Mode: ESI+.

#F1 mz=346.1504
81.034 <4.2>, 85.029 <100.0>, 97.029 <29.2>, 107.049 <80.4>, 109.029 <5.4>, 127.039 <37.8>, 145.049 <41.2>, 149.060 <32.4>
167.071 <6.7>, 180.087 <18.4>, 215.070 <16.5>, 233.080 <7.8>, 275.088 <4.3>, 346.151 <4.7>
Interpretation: [M+NH4]+ of C15H20O8; a weak lead is O=C(O)CCc1ccc(OC2OC(CO)C(O)C(O)C2O)cc1 or something close to it. Likely class: Organooxygen compounds. (p = 0.59). Retention 1.5 min.
Chance of each structure for C15H20O8 [M+NH4]+: 0.59 O=C(O)CCc1ccc(OC2OC(CO)C(O)C(O)C2O)cc1; 0.11 COC(=O)Cc1ccc(OC2OC(CO)C(O)C(O)C2O)cc1; 0.04 Dihydromelilotoside, O=C(O)CCc1ccccc1OC1OC(CO)C(O)C(O)C1O; 0.26 something else

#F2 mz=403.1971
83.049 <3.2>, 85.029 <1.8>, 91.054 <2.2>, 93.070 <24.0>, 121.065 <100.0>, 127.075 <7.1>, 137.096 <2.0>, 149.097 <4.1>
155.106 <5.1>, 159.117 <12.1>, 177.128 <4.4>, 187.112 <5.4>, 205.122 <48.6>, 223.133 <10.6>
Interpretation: Neutral losses: C6H12O6 to 223.133. Ion C19H31O9+, likely [M+H]+ of C19H30O9; structure open. (p = 0.84). Retention 1.5 min.

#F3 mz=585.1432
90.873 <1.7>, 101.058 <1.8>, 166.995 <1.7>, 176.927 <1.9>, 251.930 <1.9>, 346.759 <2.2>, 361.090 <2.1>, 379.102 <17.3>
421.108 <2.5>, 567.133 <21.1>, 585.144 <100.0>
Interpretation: Neutral losses: H2O to 567.133. Ion C23H30NaO16+, likely [M+Na]+ of C23H30O16; structure open. This scan alone may not settle the call. (p = 0.79). Retention 2.3 min.

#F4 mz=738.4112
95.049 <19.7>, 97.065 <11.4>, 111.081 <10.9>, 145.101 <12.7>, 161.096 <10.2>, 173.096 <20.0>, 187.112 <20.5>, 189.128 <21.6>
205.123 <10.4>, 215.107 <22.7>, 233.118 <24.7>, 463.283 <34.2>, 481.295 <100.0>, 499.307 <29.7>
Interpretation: By mass alone: 145.101 C11H13+, 97.065 C6H9O+, 95.049 C6H7O+. No confident formula. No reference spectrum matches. Retention 3.7 min.

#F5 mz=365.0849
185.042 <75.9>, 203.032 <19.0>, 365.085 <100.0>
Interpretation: Neutral losses: C6H10O5 to 203.032. [M+Na]+ of C15H18O9; a weak lead is Caffeic acid hexoside, O=C(C=Cc1ccc(O)c(O)c1)OC1OC(CO)C(O)C(O)C1O or something close to it. (p = 0.60). Retention 1.3 min.
Chance of each structure for C15H18O9 [M+Na]+: 0.28 Caffeic acid hexoside, O=C(C=Cc1ccc(O)c(O)c1)OC1OC(CO)C(O)C(O)C1O; 0.06 Caffeic acid 3-glucoside, O=C(O)C=Cc1ccc(O)c(OC2OC(CO)C(O)C(O)C2O)c1; 0.06 Glucocaffeic acid, O=C(O)C=Cc1ccc(OC2OC(CO)C(O)C(O)C2O)c(O)c1; 0.05 O=C(O)C(=Cc1ccc(O)cc1)OC1OC(CO)C(O)C(O)C1O; 0.55 something else

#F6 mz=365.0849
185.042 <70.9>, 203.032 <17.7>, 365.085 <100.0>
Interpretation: Neutral losses: C6H10O5 to 203.032. [M+Na]+ of C15H18O9; a weak lead is Caffeic acid hexoside, O=C(C=Cc1ccc(O)c(O)c1)OC1OC(CO)C(O)C(O)C1O or something close to it. (p = 0.60). Retention 1.3 min.
Chance of each structure for C15H18O9 [M+Na]+: 0.28 Caffeic acid hexoside, O=C(C=Cc1ccc(O)c(O)c1)OC1OC(CO)C(O)C(O)C1O; 0.06 Caffeic acid 3-glucoside, O=C(O)C=Cc1ccc(O)c(OC2OC(CO)C(O)C(O)C2O)c1; 0.06 Glucocaffeic acid, O=C(O)C=Cc1ccc(OC2OC(CO)C(O)C(O)C2O)c(O)c1; 0.05 O=C(O)C(=Cc1ccc(O)cc1)OC1OC(CO)C(O)C(O)C1O; 0.55 something else

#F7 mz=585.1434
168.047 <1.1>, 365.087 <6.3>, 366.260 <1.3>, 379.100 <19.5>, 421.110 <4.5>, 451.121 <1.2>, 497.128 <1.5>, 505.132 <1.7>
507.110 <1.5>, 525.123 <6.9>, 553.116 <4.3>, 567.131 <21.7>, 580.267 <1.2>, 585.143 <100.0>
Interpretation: Neutral losses: H2O to 567.131, CH4O to 553.116, C2H4O2 to 525.123. Ion C23H30NaO16+, likely [M+Na]+ of C23H30O16; structure open. (p = 0.85). Retention 2.1 min.

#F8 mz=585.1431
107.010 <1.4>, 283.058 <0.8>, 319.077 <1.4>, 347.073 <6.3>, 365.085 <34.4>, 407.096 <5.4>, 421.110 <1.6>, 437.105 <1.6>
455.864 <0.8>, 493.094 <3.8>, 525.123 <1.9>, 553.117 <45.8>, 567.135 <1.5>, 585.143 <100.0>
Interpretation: Neutral losses: CH4O to 553.117. Tentative composition C23H30NaO16+. (p = 0.66). Retention 2.1 min.

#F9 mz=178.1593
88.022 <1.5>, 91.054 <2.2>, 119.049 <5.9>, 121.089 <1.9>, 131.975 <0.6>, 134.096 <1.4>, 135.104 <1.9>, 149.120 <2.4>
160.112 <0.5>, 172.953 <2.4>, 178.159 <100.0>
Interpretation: Tentative composition C12H20N+. This spectrum alone may not be enough to confirm it. Retention 1.5 min.

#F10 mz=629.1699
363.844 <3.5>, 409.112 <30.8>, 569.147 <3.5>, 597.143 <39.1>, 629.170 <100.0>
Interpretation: Neutral losses: CH4O to 597.143. Tentative composition C25H34NaO17+. (p = 0.60). Retention 2.4 min.

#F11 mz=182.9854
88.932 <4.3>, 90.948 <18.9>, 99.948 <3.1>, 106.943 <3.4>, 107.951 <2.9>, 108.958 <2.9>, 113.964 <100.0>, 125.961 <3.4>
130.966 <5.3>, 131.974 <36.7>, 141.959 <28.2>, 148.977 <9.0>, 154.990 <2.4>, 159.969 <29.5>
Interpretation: Likely inorganic or metal-containing ion. (p = 0.80). Retention 4.7 min.

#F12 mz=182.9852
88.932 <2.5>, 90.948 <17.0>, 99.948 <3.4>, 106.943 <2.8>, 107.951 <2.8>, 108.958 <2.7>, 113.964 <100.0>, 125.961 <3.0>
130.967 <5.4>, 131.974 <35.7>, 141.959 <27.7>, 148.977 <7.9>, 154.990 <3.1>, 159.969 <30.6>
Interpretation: Likely inorganic or metal-containing ion. (p = 0.80). Retention 4.8 min.

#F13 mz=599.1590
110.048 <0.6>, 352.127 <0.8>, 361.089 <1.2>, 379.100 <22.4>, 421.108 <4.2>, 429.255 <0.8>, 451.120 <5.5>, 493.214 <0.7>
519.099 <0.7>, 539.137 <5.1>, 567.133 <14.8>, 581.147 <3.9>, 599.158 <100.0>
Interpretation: Neutral losses: H2O to 581.147, CH4O to 567.133, C2H4O2 to 539.137. Ion C24H32NaO16+, likely [M+Na]+ of C24H32O16; structure open. (p = 0.89). Retention 2.5 min.

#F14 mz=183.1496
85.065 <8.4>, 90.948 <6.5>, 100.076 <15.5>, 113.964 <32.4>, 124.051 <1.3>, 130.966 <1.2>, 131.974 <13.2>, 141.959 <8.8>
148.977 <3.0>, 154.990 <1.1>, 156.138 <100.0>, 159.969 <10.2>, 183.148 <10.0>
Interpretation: Neutral losses: HCN to 156.138. Ion C10H19N2O+, likely [M+H]+ of C10H18N2O; structure open. This scan alone may not settle the call. (p = 0.93). Retention 2.8 min.

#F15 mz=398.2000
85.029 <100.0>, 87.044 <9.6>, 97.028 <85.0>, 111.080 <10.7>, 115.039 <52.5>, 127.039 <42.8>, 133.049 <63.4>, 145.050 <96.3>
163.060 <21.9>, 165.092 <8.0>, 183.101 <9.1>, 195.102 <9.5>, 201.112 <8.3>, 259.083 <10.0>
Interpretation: By mass alone: 145.050 C6H9O4+, 97.028 C5H5O2+, 85.029 C4H5O2+. Candidate ion formulas, none certain: C20H32NO5S+, score 0.73. The first would be C20H31NO5S as [M+H]+. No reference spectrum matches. Retention 1.7 min.

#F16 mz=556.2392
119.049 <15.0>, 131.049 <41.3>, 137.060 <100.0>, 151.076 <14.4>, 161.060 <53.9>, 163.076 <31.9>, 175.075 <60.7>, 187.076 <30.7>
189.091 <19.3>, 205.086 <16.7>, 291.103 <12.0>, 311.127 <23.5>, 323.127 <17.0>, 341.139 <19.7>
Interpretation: [M+NH4]+ of C26H34O12; a weak lead is COc1cc(C(OC2OC(CO)C(O)C(O)C2O)C(CO)Oc2ccc(C=CCO)cc2OC)ccc1O or something close to it. (p = 0.53). Retention 2.0 min.
Chance of each structure for C26H34O12 [M+NH4]+: 0.30 Citrusin A, COc1cc(C=CCO)ccc1OC(CO)C(O)c1ccc(OC2OC(CO)C(O)C(O)C2O)c(OC)c1; 0.13 COc1ccc(C(OC2OC(CO)C(O)C(O)C2O)C(CO)Oc2ccc(C=CCO)cc2OC)cc1O; 0.11 COc1cc(C(OC2OC(CO)C(O)C(O)C2O)C(CO)Oc2ccc(C=CCO)cc2OC)ccc1O; 0.07 COc1cc(C(O)C(CO)Oc2ccc(C=CCOC3OC(CO)C(O)C(O)C3O)cc2OC)ccc1O; 0.07 COc1cc(C(O)C(COC2OC(CO)C(O)C(O)C2O)Oc2ccc(C=CCO)cc2OC)ccc1O; 0.32 something else

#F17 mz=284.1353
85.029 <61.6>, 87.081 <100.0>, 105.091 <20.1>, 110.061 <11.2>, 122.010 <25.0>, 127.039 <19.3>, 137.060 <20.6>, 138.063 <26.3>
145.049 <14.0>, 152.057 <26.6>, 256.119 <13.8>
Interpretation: By mass alone: 137.060 C8H9O2+, 87.081 C5H11O+, 85.029 C4H5O2+. No confident formula. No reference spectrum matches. Retention 0.6 min.

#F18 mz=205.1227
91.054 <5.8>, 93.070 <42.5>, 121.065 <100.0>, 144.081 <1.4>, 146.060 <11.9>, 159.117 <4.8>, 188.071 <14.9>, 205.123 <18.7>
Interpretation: Composition C13H17O2+; not identified further. This scan alone may not settle the call. (p = 0.98). Retention 1.4 min.

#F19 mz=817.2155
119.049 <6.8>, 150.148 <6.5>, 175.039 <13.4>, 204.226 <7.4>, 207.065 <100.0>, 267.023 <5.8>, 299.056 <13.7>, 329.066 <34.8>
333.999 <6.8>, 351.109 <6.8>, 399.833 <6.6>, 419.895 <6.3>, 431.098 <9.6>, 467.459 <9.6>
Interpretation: [M+H]+ of C38H40O20; a weak lead is 7-O-(6-sinapoylglucosyl)isoorientin, COc1cc(C=CC(=O)OCC2OC(Oc3cc4oc(-c5ccc(O)c(O)c5)cc(=O)c4c(O)c3C3OC(CO)C(O)C(O)C3O)C(O)C(O)C2O)cc(OC)c1O or something close to it. Likely class: Flavonoids. (p = 0.52). Retention 2.4 min.
Chance of each structure for C38H40O20 [M+H]+: 0.07 7-O-(6-sinapoylglucosyl)isoorientin, COc1cc(C=CC(=O)OCC2OC(Oc3cc4oc(-c5ccc(O)c(O)c5)cc(=O)c4c(O)c3C3OC(CO)C(O)C(O)C3O)C(O)C(O)C2O)cc(OC)c1O; 0.05 COc1cc(C=CC(=O)OCC2OC(OC3C(c4c(O)cc5oc(-c6ccc(O)c(O)c6)cc(=O)c5c4O)OC(CO)C(O)C3O)C(O)C(O)C2O)cc(OC)c1O (in silico); 0.88 something else

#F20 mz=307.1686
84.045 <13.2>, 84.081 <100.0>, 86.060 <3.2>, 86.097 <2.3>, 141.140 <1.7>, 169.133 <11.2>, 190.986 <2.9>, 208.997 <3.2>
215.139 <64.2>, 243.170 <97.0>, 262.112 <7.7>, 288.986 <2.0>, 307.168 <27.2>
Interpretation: By mass alone: 84.081 C5H10N+, 84.045 C4H6NO+. Candidate ion formulas, none certain: C13H27N2O4S+, score 0.74. The first would be C13H26N2O4S as [M+H]+. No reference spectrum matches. Retention 1.1 min.

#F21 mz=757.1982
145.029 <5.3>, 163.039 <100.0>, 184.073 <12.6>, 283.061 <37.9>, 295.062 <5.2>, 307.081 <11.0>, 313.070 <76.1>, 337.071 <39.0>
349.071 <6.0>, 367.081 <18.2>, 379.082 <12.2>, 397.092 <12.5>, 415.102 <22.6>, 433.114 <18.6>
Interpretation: [M+H]+ of C36H36O18; a weak lead is O=C(C=Cc1ccc(O)c(O)c1)OCC1OC(OC2C(c3c(O)cc4oc(-c5ccc(O)cc5)cc(=O)c4c3O)OC(CO)C(O)C2O)C(O)C(O)C1O or something close to it. (p = 0.53). Retention 2.6 min.
Chance of each structure for C36H36O18 [M+H]+: 0.23 O=C(C=Cc1ccc(O)c(O)c1)OCC1OC(OC2C(c3c(O)cc4oc(-c5ccc(O)cc5)cc(=O)c4c3O)OC(CO)C(O)C2O)C(O)C(O)C1O; 0.08 Isovitexin 7-O-(6'''-caffeoyl)-glucopyranoside, O=C(C=Cc1ccc(O)c(O)c1)OCC1OC(Oc2cc3oc(-c4ccc(O)cc4)cc(=O)c3c(O)c2C2OC(CO)C(O)C(O)C2O)C(O)C(O)C1O; 0.69 something else

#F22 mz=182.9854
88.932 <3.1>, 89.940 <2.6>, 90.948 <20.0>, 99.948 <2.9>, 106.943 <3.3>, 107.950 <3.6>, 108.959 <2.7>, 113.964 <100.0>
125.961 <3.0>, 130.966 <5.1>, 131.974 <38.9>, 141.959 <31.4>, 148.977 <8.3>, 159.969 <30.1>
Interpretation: Likely inorganic or metal-containing ion. (p = 0.80). Retention 4.6 min.

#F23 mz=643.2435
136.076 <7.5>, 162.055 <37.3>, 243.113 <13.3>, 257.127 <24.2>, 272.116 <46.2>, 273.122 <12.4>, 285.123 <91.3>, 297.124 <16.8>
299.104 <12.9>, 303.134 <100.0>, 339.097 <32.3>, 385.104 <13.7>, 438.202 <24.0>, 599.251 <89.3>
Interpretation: By mass alone: 136.076 C8H10NO+. No confident formula. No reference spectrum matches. Retention 3.5 min.

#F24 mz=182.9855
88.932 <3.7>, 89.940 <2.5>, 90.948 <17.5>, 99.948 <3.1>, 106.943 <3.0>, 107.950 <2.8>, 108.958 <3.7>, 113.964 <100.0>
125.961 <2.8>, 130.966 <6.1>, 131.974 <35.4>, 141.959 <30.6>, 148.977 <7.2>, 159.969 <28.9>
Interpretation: Likely inorganic or metal-containing ion. (p = 0.80). Retention 4.5 min.

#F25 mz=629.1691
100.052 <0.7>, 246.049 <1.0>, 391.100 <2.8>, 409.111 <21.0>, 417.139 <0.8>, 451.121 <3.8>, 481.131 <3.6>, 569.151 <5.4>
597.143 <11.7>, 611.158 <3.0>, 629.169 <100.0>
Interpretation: Neutral losses: H2O to 611.158, CH4O to 597.143. Ion C25H34NaO17+, likely [M+Na]+ of C25H34O17; structure open. (p = 0.74). Retention 2.5 min.

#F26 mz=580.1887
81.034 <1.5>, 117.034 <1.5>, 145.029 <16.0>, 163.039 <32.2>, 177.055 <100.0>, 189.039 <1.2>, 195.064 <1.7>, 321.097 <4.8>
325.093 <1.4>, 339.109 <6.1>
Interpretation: Tentative composition C23H34NO16+. This ion alone may not settle the call. (p = 0.58). Retention 2.3 min.

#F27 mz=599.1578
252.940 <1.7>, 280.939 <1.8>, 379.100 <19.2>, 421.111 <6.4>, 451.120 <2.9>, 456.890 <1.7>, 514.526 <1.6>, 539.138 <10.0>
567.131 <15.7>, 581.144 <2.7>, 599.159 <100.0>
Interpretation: Neutral losses: CH4O to 567.131. Ion C24H32NaO16+, likely [M+Na]+ of C24H32O16; structure open. (p = 0.88). Retention 2.5 min.

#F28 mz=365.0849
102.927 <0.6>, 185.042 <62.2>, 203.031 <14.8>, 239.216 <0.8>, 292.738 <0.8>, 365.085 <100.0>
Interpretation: Neutral losses: C6H10O5 to 203.031. Ion C15H18NaO9+, likely [M+Na]+ of C15H18O9; structure open. (p = 0.75). Retention 1.2 min.
Chance of each structure for C15H18O9 [M+Na]+: 0.23 Caffeic acid 3-glucoside, O=C(O)C=Cc1ccc(O)c(OC2OC(CO)C(O)C(O)C2O)c1; 0.07 Glucocaffeic acid, O=C(O)C=Cc1ccc(OC2OC(CO)C(O)C(O)C2O)c(O)c1; 0.03 O=C(O)C(=Cc1ccc(O)cc1)OC1OC(CO)C(O)C(O)C1O; 0.67 something else

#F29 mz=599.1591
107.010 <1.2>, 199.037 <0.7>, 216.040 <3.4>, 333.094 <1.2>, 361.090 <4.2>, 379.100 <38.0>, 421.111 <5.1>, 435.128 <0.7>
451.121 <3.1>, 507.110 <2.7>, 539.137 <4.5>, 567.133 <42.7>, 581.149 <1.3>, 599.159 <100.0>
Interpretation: Neutral losses: CH4O to 567.133, C2H4O2 to 539.137. Ion C24H32NaO16+, likely [M+Na]+ of C24H32O16; structure open. (p = 0.89). Retention 2.4 min.

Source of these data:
Organism: Cucumis melo
MS platform: q-exactive
Study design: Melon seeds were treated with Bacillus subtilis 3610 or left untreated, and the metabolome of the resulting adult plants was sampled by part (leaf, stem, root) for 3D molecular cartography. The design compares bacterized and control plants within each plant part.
Sample: time: 45 days plant; material: leaf; treatment: untreated seeds (control)
Title: Bacterized plants 2 - control and 3610
MassIVE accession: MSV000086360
